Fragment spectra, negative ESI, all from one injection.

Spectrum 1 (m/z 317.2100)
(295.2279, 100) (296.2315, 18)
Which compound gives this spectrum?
Best ion formula, uncertain: C18H30NaO3-. This ion alone may not settle the call. Some main peaks are unassigned, so the spectrum may be mixed.

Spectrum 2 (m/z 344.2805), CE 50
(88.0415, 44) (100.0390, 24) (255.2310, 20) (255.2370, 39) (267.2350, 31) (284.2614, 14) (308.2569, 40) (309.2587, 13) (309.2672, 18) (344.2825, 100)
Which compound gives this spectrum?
Best ion formula, uncertain: C19H38NO4-.

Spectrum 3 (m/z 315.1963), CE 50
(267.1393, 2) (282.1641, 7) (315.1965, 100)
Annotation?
Best ion formula, uncertain: C20H27O3-. A better scan would help confirm this.

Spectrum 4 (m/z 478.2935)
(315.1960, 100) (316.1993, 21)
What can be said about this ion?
Likely formula C23H46NO7P ([M-H]-, ion C23H45NO7P-). Class: Glycerophospholipids. A better scan would help confirm this. (p = 0.93).
Peaks:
315.1960 C20H27O3- loss of C3H18NO4P

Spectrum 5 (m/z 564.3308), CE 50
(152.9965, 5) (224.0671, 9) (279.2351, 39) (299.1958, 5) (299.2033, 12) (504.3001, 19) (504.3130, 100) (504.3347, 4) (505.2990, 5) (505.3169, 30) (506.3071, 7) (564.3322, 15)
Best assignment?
Best ion formula, uncertain: C27H51NO9P-. This spectrum alone may not be enough to confirm it.

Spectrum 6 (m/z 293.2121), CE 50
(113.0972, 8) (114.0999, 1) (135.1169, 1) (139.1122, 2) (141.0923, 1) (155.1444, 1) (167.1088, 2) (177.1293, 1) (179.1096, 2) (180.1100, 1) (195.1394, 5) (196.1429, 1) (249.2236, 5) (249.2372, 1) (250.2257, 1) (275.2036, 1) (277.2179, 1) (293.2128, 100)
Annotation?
Tentatively the lipid FA 18:3;O (C18H30O3, [M-H]-). (p = 0.60).
Peaks:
113.0972 C7H13O- loss of C11H16O2
139.1122 C9H15O- loss of C9H14O2
141.0923 C8H13O2- loss of C10H16O
155.1444 C10H19O- loss of C8H10O2
177.1293 C12H17O- loss of C6H12O2
195.1394 C12H19O2- loss of C6H10O
293.2128 C18H29O3- precursor

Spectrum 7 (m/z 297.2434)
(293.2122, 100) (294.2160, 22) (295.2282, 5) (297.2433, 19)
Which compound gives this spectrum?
Best ion formula, uncertain: C18H33O3-. Some main peaks are unassigned, so the spectrum may be mixed.

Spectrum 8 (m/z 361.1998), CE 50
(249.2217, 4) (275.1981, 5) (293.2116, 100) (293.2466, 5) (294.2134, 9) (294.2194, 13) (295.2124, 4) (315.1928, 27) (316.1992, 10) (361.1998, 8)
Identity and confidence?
Best ion formula, uncertain: C19H30NaO5-. This ion alone may not settle the call. (p = 0.87).
Peaks:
249.2217 C17H29O- loss of C2HNaO4
293.2116 C18H29O3- loss of CHNaO2
294.2194 C18H30O3-•
361.1998 C19H30NaO5- precursor

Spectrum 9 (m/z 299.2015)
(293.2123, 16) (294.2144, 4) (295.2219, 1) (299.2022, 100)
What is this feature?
Best ion formula, uncertain: C20H27O2-.

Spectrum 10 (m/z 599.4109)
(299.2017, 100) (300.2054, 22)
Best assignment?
Best ion formula, uncertain: C40H55O4-. (p = 0.81).
Peaks:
299.2017 C20H27O2-

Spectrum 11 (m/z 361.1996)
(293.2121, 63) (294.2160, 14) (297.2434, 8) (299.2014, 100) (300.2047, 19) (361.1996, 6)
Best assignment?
The ion is C19H30NaO5-. This ion alone may not settle the call.

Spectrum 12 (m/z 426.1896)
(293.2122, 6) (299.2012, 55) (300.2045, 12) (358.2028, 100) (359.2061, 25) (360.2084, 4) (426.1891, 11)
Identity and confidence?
Likely formula C21H29NO4 ([M-H+HCOONa]-, ion C22H29NNaO6-). This ion alone may not settle the call. (p = 0.86).
Peaks:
299.2012 C20H27O2- loss of C2H2NNaO4
358.2028 C21H28NO4- loss of CHNaO2
426.1891 C22H29NNaO6- precursor

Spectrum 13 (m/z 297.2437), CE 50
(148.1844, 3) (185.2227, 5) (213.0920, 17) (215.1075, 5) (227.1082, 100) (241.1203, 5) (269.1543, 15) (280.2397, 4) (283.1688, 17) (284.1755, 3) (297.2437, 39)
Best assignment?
Best ion formula, uncertain: C18H33O3-. A better scan would help confirm this. Some main peaks are unassigned, so the spectrum may be mixed.

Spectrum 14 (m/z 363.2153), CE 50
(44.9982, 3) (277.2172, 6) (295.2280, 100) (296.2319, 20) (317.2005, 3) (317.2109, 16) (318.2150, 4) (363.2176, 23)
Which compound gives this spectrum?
Best ion formula, uncertain: C19H32NaO5-. This ion alone may not settle the call. (p = 0.89).
Peaks:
277.2172 C18H29O2- loss of CH3NaO3
295.2280 C18H31O3- loss of CHNaO2
363.2176 C19H32NaO5- precursor

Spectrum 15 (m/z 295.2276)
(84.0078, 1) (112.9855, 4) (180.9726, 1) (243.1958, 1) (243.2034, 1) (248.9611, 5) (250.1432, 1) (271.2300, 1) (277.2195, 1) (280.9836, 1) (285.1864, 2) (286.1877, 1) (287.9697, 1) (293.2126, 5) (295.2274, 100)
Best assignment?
The ion is C18H31O3-.
